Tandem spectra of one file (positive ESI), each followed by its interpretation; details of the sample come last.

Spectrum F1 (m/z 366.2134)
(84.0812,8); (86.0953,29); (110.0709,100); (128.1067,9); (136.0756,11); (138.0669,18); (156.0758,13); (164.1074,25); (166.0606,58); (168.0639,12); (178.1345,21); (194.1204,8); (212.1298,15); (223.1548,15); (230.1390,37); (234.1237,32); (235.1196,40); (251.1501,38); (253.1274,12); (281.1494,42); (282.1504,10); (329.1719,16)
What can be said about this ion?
[M+H]+ of C17H27N5O4; a weak lead is CCC(C)C(N)C(=O)NC(Cc1cnc[nH]1)C(=O)N1CCCC1C(=O)O or something close to it. RT = 61 s.
Fragment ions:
  281.1494 C14H21N2O4+ (loss of C3H7N3)
  251.1501 C12H19N4O2+
  234.1237 C12H16N3O2+
  223.1548 C11H19N4O+
  212.1298 C14H16N2+•
  166.0606 C7H8N3O2+
  164.1074 C10H14NO+
  156.0758 C6H10N3O2+
  136.0756 C8H10NO+
  128.1067 C7H14NO+
  110.0709 C5H8N3+
  86.0953 C5H12N+
  84.0812 C5H10N+
Possible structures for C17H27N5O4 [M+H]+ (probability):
  CC(C)CC(N)C(=O)NC(Cc1cnc[nH]1)C(=O)N1CCCC1C(=O)O (0.30)
  CCC(C)C(N)C(=O)NC(Cc1cnc[nH]1)C(=O)N1CCCC1C(=O)O (0.20)
  not listed (0.50)

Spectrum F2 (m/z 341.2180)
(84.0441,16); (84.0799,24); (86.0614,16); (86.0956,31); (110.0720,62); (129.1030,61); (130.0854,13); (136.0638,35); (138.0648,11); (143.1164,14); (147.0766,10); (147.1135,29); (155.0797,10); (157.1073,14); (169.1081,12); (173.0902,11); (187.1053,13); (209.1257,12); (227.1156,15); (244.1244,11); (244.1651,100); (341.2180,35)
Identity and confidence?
Ion formula probably C16H29N4O4+. RT = 59 s.
Fragment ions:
  341.2180 C16H29N4O4+ (precursor)
  244.1651 C11H22N3O3+ (loss of C5H7NO)
  227.1156 C11H17NO4+•
  169.1081 C7H13N4O+
  157.1073 C6H13N4O+
  147.0766 C5H11N2O3+
  136.0638 C7H8N2O+•
  130.0854 C6H12NO2+
  129.1030 C6H13N2O+
  86.0956 C5H12N+
  84.0799 C5H10N+
  84.0441 C4H6NO+
Possible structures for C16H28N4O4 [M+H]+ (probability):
  CC(=O)N1CCN(CC2OCC(NC(=O)NC3CCC3)C2O)CC1 (0.36)
  prolylprolyllysine, NCCCCC(NC(=O)C1CCCN1C(=O)C1CCCN1)C(=O)O (0.04)
  not listed (0.60)

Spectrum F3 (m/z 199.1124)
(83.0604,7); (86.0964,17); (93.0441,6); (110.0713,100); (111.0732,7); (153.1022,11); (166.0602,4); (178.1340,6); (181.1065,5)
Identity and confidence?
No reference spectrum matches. No formula scored well. RT = 60 s

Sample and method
Source given for the study: multiple bacteria species
MS platform: maXis
Preparation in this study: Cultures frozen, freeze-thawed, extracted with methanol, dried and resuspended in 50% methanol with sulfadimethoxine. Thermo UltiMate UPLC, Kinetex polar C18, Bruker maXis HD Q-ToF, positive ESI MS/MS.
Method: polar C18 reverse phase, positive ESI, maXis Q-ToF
Material: bacterial culture
Strain: Coprobacillus sp. D6 (29_1)
Extract: methanol
Medium: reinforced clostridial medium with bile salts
Time: 72 h anaerobic incubation
Project: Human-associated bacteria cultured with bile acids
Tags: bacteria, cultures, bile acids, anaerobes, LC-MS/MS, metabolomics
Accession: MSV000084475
